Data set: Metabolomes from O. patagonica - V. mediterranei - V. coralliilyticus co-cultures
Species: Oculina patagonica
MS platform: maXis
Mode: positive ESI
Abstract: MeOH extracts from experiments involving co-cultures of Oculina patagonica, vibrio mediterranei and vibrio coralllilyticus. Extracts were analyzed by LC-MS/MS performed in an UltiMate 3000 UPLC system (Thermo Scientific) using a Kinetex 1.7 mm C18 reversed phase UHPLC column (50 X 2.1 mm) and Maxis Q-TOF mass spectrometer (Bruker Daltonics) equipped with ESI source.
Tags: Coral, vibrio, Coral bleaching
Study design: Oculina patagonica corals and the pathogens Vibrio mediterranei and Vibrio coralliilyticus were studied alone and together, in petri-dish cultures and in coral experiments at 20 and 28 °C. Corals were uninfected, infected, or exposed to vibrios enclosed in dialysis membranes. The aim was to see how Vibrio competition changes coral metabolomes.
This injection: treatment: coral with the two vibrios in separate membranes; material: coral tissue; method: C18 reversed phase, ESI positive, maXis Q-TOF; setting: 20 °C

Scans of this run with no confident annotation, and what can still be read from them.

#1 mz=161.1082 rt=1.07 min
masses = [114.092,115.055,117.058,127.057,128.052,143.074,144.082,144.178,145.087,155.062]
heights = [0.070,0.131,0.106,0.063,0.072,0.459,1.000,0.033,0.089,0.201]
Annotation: Neutral losses: NH3 to 144.082. [M+H]+ of C10H12N2, probably Tryptamine, NCCc1c[nH]c2ccccc12. Class: Indoles and derivatives. Confidence 0.81.
Candidates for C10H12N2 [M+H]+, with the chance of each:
- Tryptamine, NCCc1c[nH]c2ccccc12: 81%
- other: 19%

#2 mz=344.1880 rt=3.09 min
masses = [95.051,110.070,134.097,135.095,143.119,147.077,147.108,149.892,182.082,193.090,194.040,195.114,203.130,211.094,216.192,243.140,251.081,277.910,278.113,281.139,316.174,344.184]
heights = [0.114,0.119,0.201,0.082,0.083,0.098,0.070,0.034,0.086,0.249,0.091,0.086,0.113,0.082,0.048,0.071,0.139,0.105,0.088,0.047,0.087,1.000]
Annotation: Ion formula probably C20H26NO4+. A better scan would help confirm this.

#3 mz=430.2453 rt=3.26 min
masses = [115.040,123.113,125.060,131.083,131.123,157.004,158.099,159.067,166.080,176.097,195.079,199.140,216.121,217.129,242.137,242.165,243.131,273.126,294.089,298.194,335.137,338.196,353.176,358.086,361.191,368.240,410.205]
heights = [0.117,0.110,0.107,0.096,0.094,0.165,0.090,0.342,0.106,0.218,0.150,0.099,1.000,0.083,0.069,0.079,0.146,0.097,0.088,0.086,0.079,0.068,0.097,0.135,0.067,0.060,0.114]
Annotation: Composition C21H36NO8+; not identified further. A better scan would help confirm this.

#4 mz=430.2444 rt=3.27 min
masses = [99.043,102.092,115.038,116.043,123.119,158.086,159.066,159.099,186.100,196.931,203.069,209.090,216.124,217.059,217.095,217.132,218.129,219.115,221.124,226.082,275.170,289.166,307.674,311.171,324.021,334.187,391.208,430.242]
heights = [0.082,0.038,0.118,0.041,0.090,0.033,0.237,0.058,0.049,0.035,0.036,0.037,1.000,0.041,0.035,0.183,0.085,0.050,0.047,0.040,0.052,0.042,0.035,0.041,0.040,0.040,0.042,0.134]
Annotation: [M+H]+ of C21H35NO8, probably COC(=O)CCC(=O)OCCN1C(C)(C)CC(OC(=O)CCC(=O)OC)CC1(C)C. Confidence 0.74.
Candidates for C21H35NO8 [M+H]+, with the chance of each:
- COC(=O)CCC(=O)OCCN1C(C)(C)CC(OC(=O)CCC(=O)OC)CC1(C)C: 74%
- other: 26%

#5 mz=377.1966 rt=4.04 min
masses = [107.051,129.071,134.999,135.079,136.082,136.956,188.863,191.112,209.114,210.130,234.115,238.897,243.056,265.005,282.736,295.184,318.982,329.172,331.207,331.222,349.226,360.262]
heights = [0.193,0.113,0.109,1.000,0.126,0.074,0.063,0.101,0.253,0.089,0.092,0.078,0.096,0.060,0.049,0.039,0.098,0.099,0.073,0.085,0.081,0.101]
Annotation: [M+H]+ of C21H28O6, probably Bisphenol A bis(2,3-dihydroxypropyl) ether, CC(C)(c1ccc(OCC(O)CO)cc1)c1ccc(OCC(O)CO)cc1. Confidence 0.77.
Candidates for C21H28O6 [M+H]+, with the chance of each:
- Bisphenol A bis(2,3-dihydroxypropyl) ether, CC(C)(c1ccc(OCC(O)CO)cc1)c1ccc(OCC(O)CO)cc1: 77%
- other: 23%

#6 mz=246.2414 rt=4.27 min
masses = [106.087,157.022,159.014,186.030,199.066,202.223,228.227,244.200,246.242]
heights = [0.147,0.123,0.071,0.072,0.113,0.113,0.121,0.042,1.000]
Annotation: Ion formula probably C14H32NO2+.

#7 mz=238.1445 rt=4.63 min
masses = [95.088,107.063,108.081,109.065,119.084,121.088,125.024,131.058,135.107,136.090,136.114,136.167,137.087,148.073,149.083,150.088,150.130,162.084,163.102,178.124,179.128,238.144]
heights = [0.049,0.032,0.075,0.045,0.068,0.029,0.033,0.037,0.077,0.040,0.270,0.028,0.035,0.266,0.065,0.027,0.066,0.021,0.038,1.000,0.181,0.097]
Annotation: Neutral losses: C2H4O2 to 178.124. Ion C13H20NO3+, likely [M+H]+ of C13H19NO3; structure open. A better scan would help confirm this. Confidence 0.83.

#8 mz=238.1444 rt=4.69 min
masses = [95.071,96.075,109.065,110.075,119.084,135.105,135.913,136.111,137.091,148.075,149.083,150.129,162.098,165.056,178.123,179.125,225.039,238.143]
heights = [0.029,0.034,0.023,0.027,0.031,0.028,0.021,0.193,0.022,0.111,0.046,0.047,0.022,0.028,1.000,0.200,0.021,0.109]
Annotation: Neutral losses: C2H4O2 to 178.123. Ion C13H20NO3+, likely [M+H]+ of C13H19NO3; structure open. Confidence 0.83.
